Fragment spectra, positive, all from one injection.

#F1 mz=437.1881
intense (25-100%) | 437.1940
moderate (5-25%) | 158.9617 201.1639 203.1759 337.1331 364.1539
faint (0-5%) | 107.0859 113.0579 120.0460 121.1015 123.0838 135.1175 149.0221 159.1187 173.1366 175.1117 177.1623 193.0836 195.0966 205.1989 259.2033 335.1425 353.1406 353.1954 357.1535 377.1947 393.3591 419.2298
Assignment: Low-mass fragments fit 135.1175 C10H15+, 121.1015 C9H13+, 107.0859 C8H11+. No confident formula. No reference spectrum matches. tR 1271 s.

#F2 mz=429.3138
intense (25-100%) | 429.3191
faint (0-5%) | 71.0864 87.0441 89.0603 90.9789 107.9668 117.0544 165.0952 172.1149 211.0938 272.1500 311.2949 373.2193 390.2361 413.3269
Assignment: Low-mass fragments fit 117.0544 C5H9O3+, 89.0603 C4H9O2+, 87.0441 C4H7O2+. Commonly read as 89.0603 (polyethylene glycol unit), though other structures fit. No confident formula. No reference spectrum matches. tR 1707 s.

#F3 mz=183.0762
intense (25-100%) | 98.9845 [H4O4P+ loss of C6H12]
moderate (5-25%) | 74.0596 80.9725 97.9668 127.0158 [C2H8O4P+ loss of C4H8] 137.1310
faint (0-5%) | 67.0540 [C5H7+]
Assignment: Tentatively Triethyl phosphate, CCOP(=O)(OCC)OCC or a related isomer (C6H15O4P, [M+H]+). Likely class: Organic phosphoric acids and derivatives. tR 1299 s.
Structure candidates for C6H15O4P [M+H]+, most likely first: Triethyl phosphate, CCOP(=O)(OCC)OCC: 0.39 | none of these: 0.61

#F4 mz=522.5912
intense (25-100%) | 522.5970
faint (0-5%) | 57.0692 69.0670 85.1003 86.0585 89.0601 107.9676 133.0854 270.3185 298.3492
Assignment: Low-mass fragments fit 89.0601 C4H9O2+, 85.1003 C6H13+, 57.0692 C4H9+. Commonly read as 89.0601 (polyethylene glycol unit), though other structures fit. No confident formula. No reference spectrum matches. tR 1620 s.

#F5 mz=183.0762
intense (25-100%) | 98.9846 [H4O4P+ loss of C6H12]
moderate (5-25%) | 67.0535 [C5H7+] 103.9567 127.0150 [C2H8O4P+ loss of C4H8]
faint (0-5%) | 80.9734 [H2O3P+]
Assignment: Tentatively Triethyl phosphate, CCOP(=O)(OCC)OCC or a related isomer (C6H15O4P, [M+H]+). Likely class: Organic phosphoric acids and derivatives. tR 1552 s.
Structure candidates for C6H15O4P [M+H]+, most likely first: Triethyl phosphate, CCOP(=O)(OCC)OCC: 0.36 | none of these: 0.64

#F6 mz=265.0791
intense (25-100%) | 136.0393 [C7H6NO2+] 191.0805 [C10H11N2O2+ loss of C2H2O3] 237.0876 [C11H13N2O4+ loss of CO]
moderate (5-25%) | 57.0703 [C4H9+] 67.0536 [C5H7+] 80.0491 [C5H6N+] 97.0649 [C6H9O+] 101.9481 109.1011 121.0863 135.0552 [C7H7N2O+] 142.1187 143.1587 146.0233 147.0643 149.1297 173.0726 224.2086 225.1494 227.1520
faint (0-5%) | 83.0847 85.1026 99.0400 110.9867 137.0441 172.1193 233.0783 238.0919
Assignment: Best ion formula, uncertain: C12H13N2O5+. tR 1427 s.

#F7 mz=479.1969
intense (25-100%) | 164.0346 [C8H6NO3+] 237.0870 [C11H13N2O4+] 265.0818 [C12H13N2O5+]
moderate (5-25%) | 127.0735 136.0392 [C7H6NO2+] 191.0813 [C10H11N2O2+] 209.0906 238.0912
faint (0-5%) | 239.0902 [C12H15O5+] 266.0859
Assignment: Tentatively Antimycin A6a, CCC1C(=O)OC(C)C(NC(=O)c2cccc(NC=O)c2O)C(=O)OC(C)C1OC(=O)C(C)C or a related isomer (C23H30N2O9, [M+H]+). Likely class: Benzene and substituted derivatives. tR 1426 s.
Structure candidates for C23H30N2O9 [M+H]+, most likely first: Antimycin A6a, CCC1C(=O)OC(C)C(NC(=O)c2cccc(NC=O)c2O)C(=O)OC(C)C1OC(=O)C(C)C: 0.19 | CCCC(=O)OC1C(C)OC(=O)C(NC(=O)c2cccc(NC=O)c2O)C(C)OC(=O)C1CC: 0.10 | CC(C)CC(=O)OC1C(C)OC(=O)C(NC(=O)c2cccc(NC=O)c2O)C(C)OC(=O)C1C: 0.04 | CCC1C(=O)OC(C)C(NC(=O)c2cccc(NC=O)c2O)C(=O)OC(C)C1CCCC(=O)O: 0.04 | CCCCC1C(=O)OC(C)C(NC(=O)c2cccc(NC=O)c2O)C(=O)OC(C)C1OC(C)=O: 0.03 | none of these: 0.60

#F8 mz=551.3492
intense (25-100%) | 551.3554 [C29H52NaO8+ (precursor)]
faint (0-5%) | 57.0679 89.0579 111.0414 [C4H8NaO2+] 112.0512 133.0852 199.0907 249.1110 [C14H17O4+] 321.2041 355.0692 513.3850
Assignment: Best ion formula, uncertain: C29H52NaO8+. Another ion of the same compound would help confirm this. tR 1758 s.

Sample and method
Species: Streptomyces sp.
Material: culture broth
Medium: GYM
Strain: CBMAI 2043
Project: Endophytic Streptomyces sp. CBMAI 2043
